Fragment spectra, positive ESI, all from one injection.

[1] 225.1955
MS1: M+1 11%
100.112 | 999 <C6H14N+ loss of C7H11NO>
219.070 | 716
101.116 | 632
55.055 | 530 <C4H7+ loss of C9H18N2O>
61.040 | 473
56.058 | 309
83.086 | 211 <C6H11+ loss of C7H14N2O>
Interpretation: Tentatively Dicyclohexylurea, O=C(NC1CCCCC1)NC1CCCCC1 (C13H24N2O, [M+H]+). Class: Organic carbonic acids and derivatives. (p = 0.62). tR 3.1 min. Collision energy 40.
Chance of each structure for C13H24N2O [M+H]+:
- Dicyclohexylurea, O=C(NC1CCCCC1)NC1CCCCC1, p=62%
- 1-cyclohexyl-3-(3-cyclopropylpropyl)urea, O=C(NCCCC1CC1)NC1CCCCC1, p=4%
- none of these, p=34%

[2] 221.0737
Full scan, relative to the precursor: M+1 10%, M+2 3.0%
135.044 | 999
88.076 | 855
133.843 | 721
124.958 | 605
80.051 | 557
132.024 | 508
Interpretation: Ion formula C11H13N2OS+; adduct and structure open. This scan alone may not settle the call. Some main peaks are unassigned, so the spectrum may be mixed. tR 3.3 min. Collision energy 40.

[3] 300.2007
62.061 | 999
282.279 | 403
283.174 | 195
57.071 | 136 <C4H9+>
283.264 | 121
89.060 | 106 <C4H9O2+>
133.086 | 79 <C6H13O3+ loss of C6H17NO4>
177.111 | 67
95.086 | 44 <C7H11+>
71.086 | 42 <C5H11+>
157.080 | 42
195.233 | 41
81.070 | 40
154.883 | 37
196.039 | 36
67.074 | 30
Interpretation: Ion formula C12H30NO7+; adduct and structure open. Class: Organooxygen compounds. This scan alone may not settle the call. (p = 0.98) The spectrum may be mixed. tR 3.3 min. Collision energy 40.

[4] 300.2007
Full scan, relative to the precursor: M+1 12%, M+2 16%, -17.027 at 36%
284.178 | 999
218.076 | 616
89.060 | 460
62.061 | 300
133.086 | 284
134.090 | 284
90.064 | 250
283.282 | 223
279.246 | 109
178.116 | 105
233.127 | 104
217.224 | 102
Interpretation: Ion formula C12H30NO7+; adduct and structure open. Some main peaks are unassigned, so the spectrum may be mixed. tR 3.4 min. Collision energy 40.

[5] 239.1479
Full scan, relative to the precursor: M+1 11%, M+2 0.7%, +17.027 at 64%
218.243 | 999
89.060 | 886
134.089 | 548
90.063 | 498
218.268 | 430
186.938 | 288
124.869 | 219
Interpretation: Tentative composition C10H23O6+. This scan alone may not settle the call. Some main peaks are unassigned, so the spectrum may be mixed. tR 3.4 min. Collision energy 40.

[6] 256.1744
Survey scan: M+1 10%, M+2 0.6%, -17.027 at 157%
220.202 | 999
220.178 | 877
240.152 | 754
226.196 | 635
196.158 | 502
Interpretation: Ion formula C10H26NO6+; adduct and structure open. This ion alone may not settle the call. Some main peaks are unassigned, so the spectrum may be mixed. tR 3.4 min. Collision energy 40.

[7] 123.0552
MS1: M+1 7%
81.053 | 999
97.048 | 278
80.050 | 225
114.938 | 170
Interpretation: Tentative composition C6H7N2O+. Some main peaks are unassigned, so the spectrum may be mixed. tR 4.4 min. Collision energy 40.

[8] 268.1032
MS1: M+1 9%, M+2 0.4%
136.062 | 999 <C5H6N5+ loss of C5H8O4>
217.946 | 296
268.104 | 262 <C10H14N5O4+ precursor>
217.973 | 221
186.940 | 102
113.071 | 86 <C5H9N2O+ loss of C5H5N3O3>
236.023 | 81
226.209 | 79
Interpretation: Tentative composition C10H14N5O4+. (p = 0.50). tR 5.6 min. Collision energy 40.
Chance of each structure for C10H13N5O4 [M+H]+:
- 2-(hydroxymethyl)-5-(2-imino-1H-purin-9-yl)oxolane-3,4-diol, N=c1nc2c(c[nH]1)ncn2C1OC(CO)C(O)C1O, p=10%
- none of these, p=90%

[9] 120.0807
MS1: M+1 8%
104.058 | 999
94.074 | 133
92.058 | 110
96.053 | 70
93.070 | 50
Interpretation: Ion formula C8H10N+; adduct and structure open. May be an in-source fragment. Some main peaks are unassigned, so the spectrum may be mixed. tR 6.7 min. Collision energy 40.

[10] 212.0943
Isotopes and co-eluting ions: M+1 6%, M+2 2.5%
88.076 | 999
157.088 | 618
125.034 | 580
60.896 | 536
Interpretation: Ion formula C7H18NO4S+; adduct and structure open. This scan alone may not settle the call. tR 6.7 min. Collision energy 40.

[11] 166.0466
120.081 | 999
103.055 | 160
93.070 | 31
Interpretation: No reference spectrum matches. No formula scored well. The spectrum may be mixed. tR 6.8 min. Collision energy 40.

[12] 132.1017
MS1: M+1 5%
86.097 | 999 <C5H12N+ loss of CH2O2>
102.071 | 188
58.048 | 86
100.923 | 84
105.091 | 77 <C5H13O2+ loss of HCN>
Interpretation: Ion C6H14NO2+, likely [M+H]+ of C6H13NO2; structure open. Class: Carboxylic acids and derivatives. (p = 0.77). tR 7.1 min. Collision energy 40.
Chance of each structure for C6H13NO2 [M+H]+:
- Isoleucine, CCC(C)C(N)C(=O)O, p=27%
- Leucine, CC(C)CC(N)C(=O)O, p=4%
- none of these, p=69%

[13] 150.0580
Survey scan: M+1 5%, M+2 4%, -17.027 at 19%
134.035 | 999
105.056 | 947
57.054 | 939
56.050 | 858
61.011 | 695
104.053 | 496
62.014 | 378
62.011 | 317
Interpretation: Ion formula C5H12NO2S+; adduct and structure open. Some main peaks are unassigned, so the spectrum may be mixed. tR 8.0 min. Collision energy 40.

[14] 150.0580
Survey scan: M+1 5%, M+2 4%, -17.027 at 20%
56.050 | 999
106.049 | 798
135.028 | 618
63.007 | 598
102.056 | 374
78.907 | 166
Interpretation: [M+H]+ of C5H11NO2S, probably Methionine, CSCCC(N)C(=O)O. Some main peaks are unassigned, so the spectrum may be mixed. tR 8.0 min. Collision energy 40.

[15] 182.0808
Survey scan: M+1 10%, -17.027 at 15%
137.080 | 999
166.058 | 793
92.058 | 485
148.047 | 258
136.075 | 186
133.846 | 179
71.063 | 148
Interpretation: Ion formula C9H12NO3+; adduct and structure open. This scan alone may not settle the call. Some main peaks are unassigned, so the spectrum may be mixed. tR 9.4 min. Collision energy 40.

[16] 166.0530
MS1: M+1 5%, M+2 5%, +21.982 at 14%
74.024 | 999 <C2H4NO2+ loss of C3H8OS>
75.027 | 570 <C3H7S+ loss of C2H5NO3>
150.029 | 317
56.050 | 285 <C3H6N+ loss of C2H6O3S>
76.030 | 230
103.059 | 201
57.054 | 199
98.975 | 167
151.896 | 165
57.041 | 144
Interpretation: [M+H]+ of C5H11NO3S, probably Methionine sulfoxide, C[S+]([O-])CCC(N)C(=O)O. Class: Carboxylic acids and derivatives. This scan alone may not settle the call. (p = 0.73). tR 9.9 min. Collision energy 40.
Chance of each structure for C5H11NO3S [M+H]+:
- Methionine sulfoxide, C[S+]([O-])CCC(N)C(=O)O, p=73%
- none of these, p=27%

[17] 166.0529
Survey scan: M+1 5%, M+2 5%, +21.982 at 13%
74.024 | 999 <C2H4NO2+ loss of C3H8OS>
56.050 | 350 <C3H6N+ loss of C2H6O3S>
77.023 | 187
75.027 | 111
76.028 | 111
151.021 | 91
Interpretation: [M+H]+ of C5H11NO3S, probably Methionine sulfoxide, C[S+]([O-])CCC(N)C(=O)O. Class: Carboxylic acids and derivatives. (p = 0.79). tR 9.9 min. Collision energy 40.
Chance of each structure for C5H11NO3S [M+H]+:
- Methionine sulfoxide, C[S+]([O-])CCC(N)C(=O)O, p=79%
- none of these, p=21%

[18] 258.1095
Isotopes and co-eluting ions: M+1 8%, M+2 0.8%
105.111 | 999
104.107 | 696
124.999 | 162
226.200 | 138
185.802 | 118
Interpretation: Ion formula C8H21NO6P+; adduct and structure open. Some main peaks are unassigned, so the spectrum may be mixed. tR 10.4 min. Collision energy 40.

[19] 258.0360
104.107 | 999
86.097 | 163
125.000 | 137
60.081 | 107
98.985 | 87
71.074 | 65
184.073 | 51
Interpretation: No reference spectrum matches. No formula scored well. The spectrum may be mixed. tR 10.5 min. Collision energy 40.

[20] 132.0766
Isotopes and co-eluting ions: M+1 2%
90.055 | 999 <C3H8NO2+ loss of CH2N2>
132.076 | 690 <C4H10N3O2+ precursor>
126.103 | 105
86.075 | 97
Interpretation: Ion C4H10N3O2+, likely [M+H]+ of C4H9N3O2; structure open. Class: Carboxylic acids and derivatives. (p = 0.82). tR 10.7 min. Collision energy 40.
Chance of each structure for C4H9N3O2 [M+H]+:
- Creatine, CN(CC(=O)O)C(=N)N, p=38%
- 2-carbamimidamidopropanoic acid, CC(NC(=N)N)C(=O)O, p=17%
- none of these, p=45%

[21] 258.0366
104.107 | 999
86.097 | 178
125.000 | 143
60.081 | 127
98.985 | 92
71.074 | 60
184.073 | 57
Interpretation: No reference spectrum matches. No formula scored well. The spectrum may be mixed. tR 10.8 min. Collision energy 40.

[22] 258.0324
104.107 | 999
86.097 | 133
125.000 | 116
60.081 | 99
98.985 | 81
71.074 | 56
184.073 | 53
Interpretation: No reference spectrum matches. No formula scored well. The spectrum may be mixed. tR 10.8 min. Collision energy 40.

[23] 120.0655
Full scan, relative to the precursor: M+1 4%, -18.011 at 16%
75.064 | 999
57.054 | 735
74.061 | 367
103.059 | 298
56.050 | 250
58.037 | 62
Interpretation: Ion C4H10NO3+, likely [M+H]+ of C4H9NO3; structure open. tR 10.9 min. Collision energy 40.

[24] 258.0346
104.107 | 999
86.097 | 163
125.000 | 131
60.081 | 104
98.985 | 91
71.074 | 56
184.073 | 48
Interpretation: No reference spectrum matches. No formula scored well. The spectrum may be mixed. tR 10.9 min. Collision energy 40.

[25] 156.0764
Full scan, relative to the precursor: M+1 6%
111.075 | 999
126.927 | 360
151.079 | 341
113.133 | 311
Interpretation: Tentative composition C6H10N3O2+. Some main peaks are unassigned, so the spectrum may be mixed. tR 11.0 min. Collision energy 40.

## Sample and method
MS platform: Thermo Q Exactive Orbitrap
Sample: run type: medium control; material: DMEM with 10% fetal bovine serum; chromatography: HILIC; SeQuant ZIC-pHILIC 5um polymer, 150x2.1mm; group: +DON
Dataset: Identifying a tryptophan derivative in hydrogen peroxide-treated cell culture medium
Accession: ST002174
